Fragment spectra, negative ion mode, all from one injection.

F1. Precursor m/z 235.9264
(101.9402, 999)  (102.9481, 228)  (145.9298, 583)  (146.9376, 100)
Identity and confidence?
Reads as inorganic or metal-containing ion. Retention time: 217 s. Collision energy 35.

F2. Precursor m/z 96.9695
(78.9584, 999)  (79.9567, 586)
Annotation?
Ion formula H2O4P-; adduct and structure open. Possibly formed in the source. The spectrum may be mixed. Retention time: 203 s. Collision energy 35.
Peak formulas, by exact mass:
78.9584: O3P-

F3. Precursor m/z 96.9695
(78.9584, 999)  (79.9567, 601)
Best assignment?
Ion formula H2O4P-; adduct and structure open. Possibly formed in the source. The spectrum may be mixed. Retention time: 208 s. Collision energy 35.
Peak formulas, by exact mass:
78.9584: O3P-

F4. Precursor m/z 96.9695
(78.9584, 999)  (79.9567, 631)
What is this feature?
Ion formula H2O4P-; adduct and structure open. Possibly formed in the source. The spectrum may be mixed. Retention time: 213 s. Collision energy 35.
Peak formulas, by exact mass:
78.9584: O3P-

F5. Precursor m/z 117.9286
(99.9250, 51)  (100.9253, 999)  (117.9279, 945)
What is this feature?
Reads as inorganic or metal-containing ion. This scan alone may not settle the call. Retention time: 217 s. Collision energy 35.

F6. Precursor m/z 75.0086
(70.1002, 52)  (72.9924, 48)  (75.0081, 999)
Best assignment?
Ion formula C2H3O3-; adduct and structure open. This scan alone may not settle the call. Retention time: 206 s. Collision energy 35.

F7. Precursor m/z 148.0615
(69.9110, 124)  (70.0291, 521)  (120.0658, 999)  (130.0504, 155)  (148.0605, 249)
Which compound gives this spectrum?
Ion formula probably C5H10NO4-. Retention time: 211 s. Collision energy 35.
Peak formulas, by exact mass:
148.0605: C5H10NO4- precursor
130.0504: C5H8NO3-
120.0658: C4H10NO3-
70.0291: C3H4NO-
Structure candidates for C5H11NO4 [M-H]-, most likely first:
N-[1,3-dihydroxy-2-(hydroxymethyl)propan-2-yl]formamide, O=CNC(CO)(CO)CO (36%)
N-(2,3,4-trihydroxybutyl)formamide, O=CNCC(O)C(O)CO (10%)
N-(1,3,4-trihydroxybutan-2-yl)formamide, O=CNC(CO)C(O)CO (4%)
none of these (50%)

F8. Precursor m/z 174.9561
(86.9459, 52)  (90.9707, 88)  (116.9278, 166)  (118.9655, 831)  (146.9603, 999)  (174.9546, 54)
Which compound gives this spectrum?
Probably not a sample metabolite as such: calcium adduct ion, CaC3H3O6-. Retention time: 210 s. Collision energy 35.

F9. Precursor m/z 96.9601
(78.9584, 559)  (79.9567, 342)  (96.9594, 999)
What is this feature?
Ion formula HO4S-; adduct and structure open. Possibly formed in the source. Retention time: 215 s. Collision energy 35.

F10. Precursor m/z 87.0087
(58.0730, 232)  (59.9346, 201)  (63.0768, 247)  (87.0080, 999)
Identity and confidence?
Ion formula probably C3H3O3-. This ion alone may not settle the call. Retention time: 214 s. Collision energy 35.

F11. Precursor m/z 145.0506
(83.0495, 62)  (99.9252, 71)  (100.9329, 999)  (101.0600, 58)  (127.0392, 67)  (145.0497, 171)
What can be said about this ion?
Ion formula C6H9O4-; adduct and structure open. Some main peaks are unassigned, so the spectrum may be mixed. Retention time: 218 s. Collision energy 35.

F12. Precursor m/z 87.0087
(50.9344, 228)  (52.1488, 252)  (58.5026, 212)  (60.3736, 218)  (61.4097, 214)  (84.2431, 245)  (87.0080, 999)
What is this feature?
Ion formula probably C3H3O3-. This ion alone may not settle the call. Some main peaks are unassigned, so the spectrum may be mixed. Retention time: 209 s. Collision energy 35.

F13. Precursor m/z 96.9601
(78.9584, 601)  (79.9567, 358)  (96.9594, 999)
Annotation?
Ion formula HO4S-; adduct and structure open. Possibly formed in the source. Retention time: 210 s. Collision energy 35.

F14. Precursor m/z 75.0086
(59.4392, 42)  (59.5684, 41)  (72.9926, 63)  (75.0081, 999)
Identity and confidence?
Ion formula C2H3O3-; adduct and structure open. This scan alone may not settle the call. Retention time: 213 s. Collision energy 35.

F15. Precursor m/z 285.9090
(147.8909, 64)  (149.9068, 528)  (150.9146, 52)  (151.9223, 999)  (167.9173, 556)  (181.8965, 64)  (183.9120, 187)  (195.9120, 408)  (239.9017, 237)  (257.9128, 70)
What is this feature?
Reads as inorganic or metal-containing ion. Retention time: 218 s. Collision energy 35.

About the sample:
Organism: Homo sapiens
Mass spectrometer: Thermo Fusion Tribrid Orbitrap
This injection: material: colon biopsy; clinical group: non-IBD control; treatment: none (non-IBD control); factor: Control; sample source: Biopsy; chromatography: Reversed phase; ACQUITY UPLC CSH C18 (100 x 1 mm, 1.7 um)
Data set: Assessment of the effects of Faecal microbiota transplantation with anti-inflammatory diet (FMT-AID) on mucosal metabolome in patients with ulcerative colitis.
